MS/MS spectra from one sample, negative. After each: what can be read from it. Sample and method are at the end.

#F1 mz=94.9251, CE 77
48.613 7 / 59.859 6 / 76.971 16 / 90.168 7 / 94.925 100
Likely inorganic or metal-containing ion. This scan alone may not settle the call. Observed at 7.8 min.

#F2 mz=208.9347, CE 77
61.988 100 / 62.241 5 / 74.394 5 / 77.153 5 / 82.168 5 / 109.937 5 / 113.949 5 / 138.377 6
Likely inorganic or metal-containing ion. This scan alone may not settle the call. Observed at 7.8 min.

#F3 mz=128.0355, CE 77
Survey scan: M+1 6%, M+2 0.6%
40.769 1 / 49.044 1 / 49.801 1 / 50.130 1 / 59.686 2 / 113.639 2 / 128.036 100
Ion formula C5H6NO3-; adduct and structure open. This scan alone may not settle the call. Observed at 7.8 min.

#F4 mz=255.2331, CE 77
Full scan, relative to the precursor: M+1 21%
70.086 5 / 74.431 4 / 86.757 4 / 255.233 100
Tentative composition C16H31O2-. This scan alone may not settle the call. Observed at 7.8 min.

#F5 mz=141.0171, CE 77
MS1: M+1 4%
40.884 4 / 46.665 3 / 59.014 100 = C2H3O2- (loss of C2H3NaO2) / 69.456 4 / 75.870 4 / 77.851 3 / 88.713 3 / 100.309 4
Tentative composition C4H6NaO4-. This ion alone may not settle the call. Observed at 7.8 min.

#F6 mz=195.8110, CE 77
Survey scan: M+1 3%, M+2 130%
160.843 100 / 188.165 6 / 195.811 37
Likely inorganic or metal-containing ion. This scan alone may not settle the call. Observed at 7.8 min.

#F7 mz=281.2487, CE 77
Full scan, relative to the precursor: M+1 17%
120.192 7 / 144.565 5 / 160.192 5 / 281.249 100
Tentative composition C18H33O2-. This scan alone may not settle the call. Observed at 7.8 min.

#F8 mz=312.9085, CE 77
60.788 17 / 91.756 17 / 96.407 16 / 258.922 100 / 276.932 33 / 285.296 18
Likely inorganic or metal-containing ion. This scan alone may not settle the call. Observed at 7.8 min.

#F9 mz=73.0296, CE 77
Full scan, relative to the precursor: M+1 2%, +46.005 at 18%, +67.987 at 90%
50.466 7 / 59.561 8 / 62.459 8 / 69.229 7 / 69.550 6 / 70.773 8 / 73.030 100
Ion formula C3H5O2-; adduct and structure open. This scan alone may not settle the call. Observed at 7.8 min.

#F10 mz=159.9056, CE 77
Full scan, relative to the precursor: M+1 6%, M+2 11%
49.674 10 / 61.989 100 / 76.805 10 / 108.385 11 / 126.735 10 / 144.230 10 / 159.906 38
Likely inorganic or metal-containing ion. This scan alone may not settle the call. Observed at 7.8 min.

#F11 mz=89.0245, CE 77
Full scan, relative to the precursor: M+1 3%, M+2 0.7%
43.019 31 = C2H3O- (loss of CH2O2) / 61.095 3 / 89.025 100 = precursor
Ion formula C3H5O3-; adduct and structure open. This scan alone may not settle the call. Observed at 7.8 min.

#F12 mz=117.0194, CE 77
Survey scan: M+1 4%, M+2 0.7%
73.030 100 = C3H5O2- (loss of CO2) / 99.009 11 = C4H3O3- (loss of H2O) / 117.020 40 = precursor
Tentatively Succinic acid, O=C(O)CCC(=O)O (C4H6O4, [M-H]-). Observed at 7.9 min.
Ranked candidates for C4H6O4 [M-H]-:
  Succinic acid, O=C(O)CCC(=O)O, p=50%
  none of these, p=50%

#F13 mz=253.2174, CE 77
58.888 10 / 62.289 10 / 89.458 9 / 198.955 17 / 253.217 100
Ion formula C16H29O2-; adduct and structure open. This scan alone may not settle the call. The spectrum may be mixed. Observed at 7.9 min.

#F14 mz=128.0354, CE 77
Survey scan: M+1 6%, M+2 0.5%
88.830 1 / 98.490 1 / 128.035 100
Ion formula C5H6NO3-; adduct and structure open. This scan alone may not settle the call. Observed at 7.9 min.

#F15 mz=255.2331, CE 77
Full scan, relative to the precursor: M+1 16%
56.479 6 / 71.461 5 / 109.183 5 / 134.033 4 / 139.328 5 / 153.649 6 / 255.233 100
Ion formula C16H31O2-; adduct and structure open. This scan alone may not settle the call. Observed at 7.9 min.

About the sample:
Species: Escherichia coli
Acquired on: Thermo Orbitrap Exploris 240
Preparation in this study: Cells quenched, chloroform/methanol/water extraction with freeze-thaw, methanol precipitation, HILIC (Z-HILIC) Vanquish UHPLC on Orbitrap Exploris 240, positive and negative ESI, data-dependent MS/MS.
This injection: dose: 4x MIC; material: bacterial cell pellet; strain: clinical isolate; time: 2 h
Dataset: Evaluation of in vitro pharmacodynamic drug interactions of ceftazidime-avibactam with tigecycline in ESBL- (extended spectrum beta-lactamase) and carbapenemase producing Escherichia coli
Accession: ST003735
